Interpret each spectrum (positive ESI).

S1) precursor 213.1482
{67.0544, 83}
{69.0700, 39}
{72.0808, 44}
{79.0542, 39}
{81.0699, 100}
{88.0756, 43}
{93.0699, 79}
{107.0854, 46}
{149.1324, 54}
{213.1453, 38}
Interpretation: Neutral losses: CH2O2 + H2O to 149.1324. Fragments with one fitting formula: 149.1324 C11H17+, 107.0854 C8H11+, 93.0699 C7H9+, 81.0699 C6H9+, 79.0542 C6H7+, 69.0700 C5H9+, 67.0544 C5H7+. RT = 2.6 min

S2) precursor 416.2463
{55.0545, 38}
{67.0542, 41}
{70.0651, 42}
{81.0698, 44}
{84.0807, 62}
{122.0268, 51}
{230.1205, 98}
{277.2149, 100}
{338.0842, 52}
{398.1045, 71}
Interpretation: Fragments with one fitting formula: 84.0807 C5H10N+, 81.0698 C6H9+, 70.0651 C4H8N+, 67.0542 C5H7+, 55.0545 C4H7+. RT = 2.6 min

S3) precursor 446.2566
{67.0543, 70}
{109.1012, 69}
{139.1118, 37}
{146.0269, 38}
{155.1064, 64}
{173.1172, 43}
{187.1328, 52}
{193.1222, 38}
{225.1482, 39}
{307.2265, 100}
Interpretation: Tentative composition C22H40NO6S+. RT = 2.7 min.
Peak formulas, by exact mass: m/z 67.0543 C5H7+; m/z 109.1012 C8H13+; m/z 139.1118 C9H15O+; m/z 146.0269 C5H8NO2S+; m/z 155.1064 C9H15O2+; m/z 173.1172 C9H17O3+; m/z 187.1328 C10H19O3+; m/z 193.1222 C12H17O2+; m/z 225.1482 C13H21O3+; m/z 307.2265 C19H31O3+

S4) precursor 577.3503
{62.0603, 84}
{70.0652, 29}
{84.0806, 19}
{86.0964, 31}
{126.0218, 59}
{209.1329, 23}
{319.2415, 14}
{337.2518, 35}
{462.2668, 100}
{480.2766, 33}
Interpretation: Tentative composition C28H53N2O8S+. RT = 2.7 min.
Ranked candidates for C28H49NO8S [M+NH4]+: CC(CCC(=O)NCCS(=O)(=O)O)C1CCC2C3C(O)CC4CC(OCCO)CCC4(C)C3CC(O)C12C (in silico) (12%); something else (88%)
Peak formulas, by exact mass: m/z 62.0603 C2H8NO+; m/z 70.0652 C4H8N+; m/z 84.0806 C5H10N+; m/z 86.0964 C5H12N+; m/z 126.0218 C2H8NO3S+; m/z 209.1329 C16H17+; m/z 319.2415 C16H35N2O2S+; m/z 337.2518 C16H37N2O3S+; m/z 462.2668 C26H40NO4S+; m/z 480.2766 C26H42NO5S+

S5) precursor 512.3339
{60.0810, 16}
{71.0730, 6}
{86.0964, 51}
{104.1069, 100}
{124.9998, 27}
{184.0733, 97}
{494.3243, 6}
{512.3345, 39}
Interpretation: Tentatively the lipid LPC 16:0;O (C24H50NO8P, [M+H]+). RT = 2.7 min.
Peak formulas, by exact mass: m/z 60.0810 C3H10N+; m/z 86.0964 C5H12N+; m/z 104.1069 C5H14NO+; m/z 124.9998 C2H6O4P+; m/z 184.0733 C5H15NO4P+; m/z 494.3243 C24H49NO7P+; m/z 512.3345 C24H51NO8P+ precursor

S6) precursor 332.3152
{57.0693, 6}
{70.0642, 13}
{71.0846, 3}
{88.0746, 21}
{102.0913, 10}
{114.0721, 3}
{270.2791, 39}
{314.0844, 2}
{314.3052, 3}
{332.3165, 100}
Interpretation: Ion formula C19H42NO3+; adduct and structure open. Class: Organonitrogen compounds. This scan alone may not settle the call. RT = 2.7 min.
Ranked candidates for C19H42NO3 [M]+: CCCCCCCCCCCCCCC[N+](O)(CCO)CCO (in silico) (13%); something else (87%)
Peak formulas, by exact mass: m/z 57.0693 C4H9+; m/z 70.0642 C4H8N+; m/z 71.0846 C5H11+; m/z 102.0913 C5H12NO+; m/z 270.2791 C17H36NO+; m/z 314.3052 C19H40NO2+; m/z 332.3165 C19H42NO3+ precursor

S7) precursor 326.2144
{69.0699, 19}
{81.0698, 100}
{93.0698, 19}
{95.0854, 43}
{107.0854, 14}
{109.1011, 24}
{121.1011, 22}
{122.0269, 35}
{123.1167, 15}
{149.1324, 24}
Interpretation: [M+H]+ of C18H31NO2S, probably S-farnesylcysteine, CC(C)=CCCC(C)=CCCC(C)=CCSCC(N)C(=O)O. Class: Prenol lipids. RT = 2.8 min.
Ranked candidates for C18H31NO2S [M+H]+: S-farnesylcysteine, CC(C)=CCCC(C)=CCCC(C)=CCSCC(N)C(=O)O (70%); CC(C)=CCCC(C)=CCCC(C)=CCNC(CS)C(=O)O (8%); something else (22%)
Peak formulas, by exact mass: m/z 69.0699 C5H9+; m/z 81.0698 C6H9+; m/z 93.0698 C7H9+; m/z 95.0854 C7H11+; m/z 107.0854 C8H11+; m/z 109.1011 C8H13+; m/z 121.1011 C9H13+; m/z 122.0269 C3H8NO2S+; m/z 123.1167 C9H15+; m/z 149.1324 C11H17+

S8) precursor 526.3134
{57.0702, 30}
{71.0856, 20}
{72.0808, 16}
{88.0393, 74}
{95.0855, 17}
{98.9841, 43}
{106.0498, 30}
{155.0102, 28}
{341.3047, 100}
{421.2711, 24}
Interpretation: Tentatively the lipid LPS 18:0 (C24H48NO9P, [M+H]+). RT = 2.8 min.
Peak formulas, by exact mass: m/z 57.0702 C4H9+; m/z 71.0856 C5H11+; m/z 72.0808 C4H10N+; m/z 88.0393 C3H6NO2+; m/z 95.0855 C7H11+; m/z 98.9841 H4O4P+; m/z 106.0498 C3H8NO3+; m/z 155.0102 C3H8O5P+; m/z 341.3047 C21H41O3+; m/z 421.2711 C21H42O6P+

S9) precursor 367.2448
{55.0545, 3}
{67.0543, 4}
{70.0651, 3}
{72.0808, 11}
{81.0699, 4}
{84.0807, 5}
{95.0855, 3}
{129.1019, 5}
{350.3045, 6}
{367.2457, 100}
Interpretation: Fragments with one fitting formula: 129.1019 C6H13N2O+, 95.0855 C7H11+, 84.0807 C5H10N+, 81.0699 C6H9+, 72.0808 C4H10N+, 70.0651 C4H8N+, 67.0543 C5H7+, 55.0545 C4H7+. RT = 2.8 min

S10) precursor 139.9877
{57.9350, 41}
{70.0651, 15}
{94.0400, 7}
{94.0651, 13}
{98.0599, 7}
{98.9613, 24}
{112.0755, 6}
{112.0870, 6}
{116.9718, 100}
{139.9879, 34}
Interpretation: Reads as inorganic or metal-containing ion. This scan alone may not settle the call. RT = 2.8 min

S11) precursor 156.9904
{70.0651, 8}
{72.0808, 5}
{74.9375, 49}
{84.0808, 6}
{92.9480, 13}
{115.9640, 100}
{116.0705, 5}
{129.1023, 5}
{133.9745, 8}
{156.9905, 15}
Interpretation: Reads as inorganic or metal-containing ion. RT = 2.8 min

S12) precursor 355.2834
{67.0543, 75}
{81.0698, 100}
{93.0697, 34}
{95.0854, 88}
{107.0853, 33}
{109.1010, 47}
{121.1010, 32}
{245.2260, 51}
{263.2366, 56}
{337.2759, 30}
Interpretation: C21H39O4+; most likely C21H38O4 as [M+H]+. No structure assigned. RT = 2.9 min.
Peak formulas, by exact mass: m/z 67.0543 C5H7+; m/z 81.0698 C6H9+; m/z 93.0697 C7H9+; m/z 95.0854 C7H11+; m/z 107.0853 C8H11+; m/z 109.1010 C8H13+; m/z 121.1010 C9H13+; m/z 245.2260 C18H29+; m/z 263.2366 C18H31O+

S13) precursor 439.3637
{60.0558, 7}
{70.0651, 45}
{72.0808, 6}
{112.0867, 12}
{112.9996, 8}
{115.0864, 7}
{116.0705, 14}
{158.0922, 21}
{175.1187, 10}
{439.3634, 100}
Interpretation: Tentatively the lipid FA 18:1 amide of arginine (C24H46N4O3, [M+H]+). RT = 2.9 min.
Peak formulas, by exact mass: m/z 70.0651 C4H8N+; m/z 72.0808 C4H10N+; m/z 112.0867 C5H10N3+; m/z 115.0864 C5H11N2O+; m/z 116.0705 C5H10NO2+; m/z 158.0922 C6H12N3O2+; m/z 175.1187 C6H15N4O2+; m/z 439.3634 C24H47N4O3+ precursor

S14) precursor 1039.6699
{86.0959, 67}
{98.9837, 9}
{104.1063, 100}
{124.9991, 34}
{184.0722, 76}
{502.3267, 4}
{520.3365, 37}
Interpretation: Tentative composition C52H101N2O14P2+. Class: Glycerophospholipids. RT = 2.9 min.
Peak formulas, by exact mass: m/z 86.0959 C5H12N+; m/z 98.9837 H4O4P+; m/z 104.1063 C5H14NO+; m/z 124.9991 C2H6O4P+; m/z 184.0722 C5H15NO4P+

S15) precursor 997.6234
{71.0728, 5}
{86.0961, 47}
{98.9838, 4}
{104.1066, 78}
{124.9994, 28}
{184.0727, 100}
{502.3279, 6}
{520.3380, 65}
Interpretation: Fragments with one fitting formula: 104.1066 C5H14NO+, 86.0961 C5H12N+. RT = 2.9 min

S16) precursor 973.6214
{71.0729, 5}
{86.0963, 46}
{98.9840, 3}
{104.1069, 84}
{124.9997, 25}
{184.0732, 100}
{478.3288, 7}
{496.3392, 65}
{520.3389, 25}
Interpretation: Fragments with one fitting formula: 104.1069 C5H14NO+, 86.0963 C5H12N+. RT = 2.9 min

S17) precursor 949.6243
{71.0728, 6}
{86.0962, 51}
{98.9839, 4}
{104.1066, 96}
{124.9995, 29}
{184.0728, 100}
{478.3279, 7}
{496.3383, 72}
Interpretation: Fragments with one fitting formula: 104.1066 C5H14NO+, 86.0962 C5H12N+. RT = 2.9 min

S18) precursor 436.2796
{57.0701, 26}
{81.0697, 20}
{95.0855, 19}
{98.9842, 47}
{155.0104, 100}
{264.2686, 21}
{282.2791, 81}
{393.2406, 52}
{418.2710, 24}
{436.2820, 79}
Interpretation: Likely the lipid LPE 16:0 (C21H44NO7P, [M+H-H2O]+). RT = 3.0 min.
Peak formulas, by exact mass: m/z 57.0701 C4H9+; m/z 81.0697 C6H9+; m/z 95.0855 C7H11+; m/z 98.9842 H4O4P+; m/z 155.0104 C3H8O5P+; m/z 264.2686 C18H34N+; m/z 282.2791 C18H36NO+; m/z 393.2406 C19H38O6P+; m/z 418.2710 C21H41NO5P+; m/z 436.2820 C21H43NO6P+ precursor

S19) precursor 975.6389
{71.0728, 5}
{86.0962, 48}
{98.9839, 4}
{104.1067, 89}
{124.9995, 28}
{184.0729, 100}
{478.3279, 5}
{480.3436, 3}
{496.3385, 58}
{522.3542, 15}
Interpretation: Fragments with one fitting formula: 104.1067 C5H14NO+, 86.0962 C5H12N+. RT = 3.0 min

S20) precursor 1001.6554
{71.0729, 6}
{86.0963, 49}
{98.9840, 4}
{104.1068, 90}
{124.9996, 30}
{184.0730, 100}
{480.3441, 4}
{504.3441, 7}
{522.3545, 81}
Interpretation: Fragments with one fitting formula: 104.1068 C5H14NO+, 86.0963 C5H12N+. RT = 3.0 min

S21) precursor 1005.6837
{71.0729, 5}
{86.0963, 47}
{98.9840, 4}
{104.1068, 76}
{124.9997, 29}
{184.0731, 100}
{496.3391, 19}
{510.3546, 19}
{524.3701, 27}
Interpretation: Fragments with one fitting formula: 104.1068 C5H14NO+, 86.0963 C5H12N+. RT = 3.0 min

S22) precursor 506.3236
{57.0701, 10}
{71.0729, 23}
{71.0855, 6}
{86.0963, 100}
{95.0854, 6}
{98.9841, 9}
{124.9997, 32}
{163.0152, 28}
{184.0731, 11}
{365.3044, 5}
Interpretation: Tentative composition C25H49NO7P+. Class: Glycerophospholipids. RT = 3.0 min.
Peak formulas, by exact mass: m/z 57.0701 C4H9+; m/z 71.0855 C5H11+; m/z 86.0963 C5H12N+; m/z 95.0854 C7H11+; m/z 98.9841 H4O4P+; m/z 124.9997 C2H6O4P+; m/z 163.0152 C5H8O4P+; m/z 184.0731 C5H15NO4P+; m/z 365.3044 C23H41O3+

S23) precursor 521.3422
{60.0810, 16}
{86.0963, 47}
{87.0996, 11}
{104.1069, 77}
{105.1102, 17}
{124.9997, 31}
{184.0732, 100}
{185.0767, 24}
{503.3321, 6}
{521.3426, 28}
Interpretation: Likely the lipid LPC 18:2 (C26H51NO7P, [M]+). The selected precursor is its M+1 isotope peak. RT = 3.1 min

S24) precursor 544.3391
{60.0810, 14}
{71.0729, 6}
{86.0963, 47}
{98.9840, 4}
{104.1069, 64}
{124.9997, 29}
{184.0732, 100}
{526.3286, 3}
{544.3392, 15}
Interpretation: Tentatively the lipid LPC 20:4 (C28H50NO7P, [M+H]+). RT = 3.1 min.
Peak formulas, by exact mass: m/z 60.0810 C3H10N+; m/z 86.0963 C5H12N+; m/z 104.1069 C5H14NO+; m/z 124.9997 C2H6O4P+; m/z 184.0732 C5H15NO4P+; m/z 544.3392 C28H51NO7P+ precursor

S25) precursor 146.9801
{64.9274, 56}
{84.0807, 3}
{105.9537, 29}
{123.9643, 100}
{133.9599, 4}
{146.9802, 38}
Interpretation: Reads as inorganic or metal-containing ion. RT = 3.1 min

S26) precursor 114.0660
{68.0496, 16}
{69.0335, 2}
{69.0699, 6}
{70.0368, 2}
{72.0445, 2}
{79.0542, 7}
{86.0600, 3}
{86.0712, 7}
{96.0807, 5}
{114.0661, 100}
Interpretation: Ion formula C4H8N3O+; adduct and structure open. RT = 3.1 min

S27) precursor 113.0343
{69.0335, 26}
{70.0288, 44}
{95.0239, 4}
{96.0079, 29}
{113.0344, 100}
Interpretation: Tentatively Uracil, O=c1cc[nH]c(=O)[nH]1 or a related isomer (C4H4N2O2, [M+H]+). Class: Diazines. RT = 3.1 min.
Ranked candidates for C4H4N2O2 [M+H]+: Uracil, O=c1cc[nH]c(=O)[nH]1 (40%); something else (60%)
Peak formulas, by exact mass: m/z 70.0288 C3H4NO+; m/z 95.0239 C4H3N2O+; m/z 96.0079 C4H2NO2+; m/z 113.0344 C4H5N2O2+ precursor

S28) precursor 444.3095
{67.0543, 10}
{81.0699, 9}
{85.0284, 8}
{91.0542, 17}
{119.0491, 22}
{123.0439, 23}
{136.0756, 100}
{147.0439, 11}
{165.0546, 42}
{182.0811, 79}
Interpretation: Tentatively the lipid FA 18:2 amide of tyrosine (C27H41NO4, [M+H]+). RT = 3.1 min.
Peak formulas, by exact mass: m/z 67.0543 C5H7+; m/z 81.0699 C6H9+; m/z 85.0284 C4H5O2+; m/z 91.0542 C7H7+; m/z 119.0491 C8H7O+; m/z 123.0439 C7H7O2+; m/z 136.0756 C8H10NO+; m/z 147.0439 C9H7O2+; m/z 165.0546 C9H9O3+; m/z 182.0811 C9H12NO3+

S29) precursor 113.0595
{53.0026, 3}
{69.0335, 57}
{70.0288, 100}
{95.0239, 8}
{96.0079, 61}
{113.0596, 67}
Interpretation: Ion formula C6H9O2+; adduct and structure open. RT = 3.1 min

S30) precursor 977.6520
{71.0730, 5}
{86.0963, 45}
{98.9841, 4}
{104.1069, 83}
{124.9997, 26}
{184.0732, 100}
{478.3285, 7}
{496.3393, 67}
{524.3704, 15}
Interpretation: Fragments with one fitting formula: 104.1069 C5H14NO+, 86.0963 C5H12N+. RT = 3.1 min

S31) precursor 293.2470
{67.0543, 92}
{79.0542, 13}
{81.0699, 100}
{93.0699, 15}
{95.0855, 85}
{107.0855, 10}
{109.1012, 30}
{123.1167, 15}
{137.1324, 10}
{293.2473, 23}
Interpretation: Tentatively the lipid FA 18:3 methyl ester (C19H32O2, [M+H]+). RT = 3.1 min.
Peak formulas, by exact mass: m/z 67.0543 C5H7+; m/z 79.0542 C6H7+; m/z 81.0699 C6H9+; m/z 93.0699 C7H9+; m/z 95.0855 C7H11+; m/z 107.0855 C8H11+; m/z 109.1012 C8H13+; m/z 123.1167 C9H15+; m/z 137.1324 C10H17+; m/z 293.2473 C19H33O2+ precursor

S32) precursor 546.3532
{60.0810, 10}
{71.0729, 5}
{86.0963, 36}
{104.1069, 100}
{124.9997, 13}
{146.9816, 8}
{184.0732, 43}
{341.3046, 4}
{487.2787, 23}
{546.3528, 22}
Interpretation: Tentatively the lipid LPC 20:3 (C28H52NO7P, [M+H]+). RT = 3.2 min.
Peak formulas, by exact mass: m/z 60.0810 C3H10N+; m/z 86.0963 C5H12N+; m/z 104.1069 C5H14NO+; m/z 124.9997 C2H6O4P+; m/z 184.0732 C5H15NO4P+; m/z 341.3046 C21H41O3+; m/z 546.3528 C28H53NO7P+ precursor

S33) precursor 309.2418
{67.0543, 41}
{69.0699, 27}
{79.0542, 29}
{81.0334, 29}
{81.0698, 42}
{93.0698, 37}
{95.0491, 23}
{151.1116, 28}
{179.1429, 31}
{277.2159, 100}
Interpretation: Tentatively the lipid FA 18:3;O methyl ester (C19H32O3, [M+H]+). RT = 3.2 min.
Peak formulas, by exact mass: m/z 67.0543 C5H7+; m/z 69.0699 C5H9+; m/z 79.0542 C6H7+; m/z 81.0334 C5H5O+; m/z 81.0698 C6H9+; m/z 93.0698 C7H9+; m/z 95.0491 C6H7O+; m/z 151.1116 C10H15O+; m/z 179.1429 C12H19O+; m/z 277.2159 C18H29O2+

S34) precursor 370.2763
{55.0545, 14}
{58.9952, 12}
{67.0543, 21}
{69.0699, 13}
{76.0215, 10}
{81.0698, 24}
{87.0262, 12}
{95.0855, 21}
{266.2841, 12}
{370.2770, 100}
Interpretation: Tentative composition C21H40NO2S+. RT = 3.2 min.
Ranked candidates for C21H39NO2S [M+H]+: CCCCCCCCC=CCCCCCCCC1NC(C(=O)O)CS1 (in silico) (16%); something else (84%)
Peak formulas, by exact mass: m/z 55.0545 C4H7+; m/z 58.9952 C2H3S+; m/z 67.0543 C5H7+; m/z 69.0699 C5H9+; m/z 76.0215 C2H6NS+; m/z 81.0698 C6H9+; m/z 87.0262 C4H7S+; m/z 95.0855 C7H11+; m/z 266.2841 C18H36N+; m/z 370.2770 C21H40NO2S+ precursor

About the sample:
Sample origin: Mus musculus
MS platform: Q Exactive
This injection: material: small intestine tissue; distance from anus: 35 cm; time: 12 days post infection; method: C8 reverse phase, positive mode, Q Exactive ddMS2; treatment: uninfected control; health: healthy; setting: jejunum
Title: Mice GIMap Small-Intestine Positive
Repository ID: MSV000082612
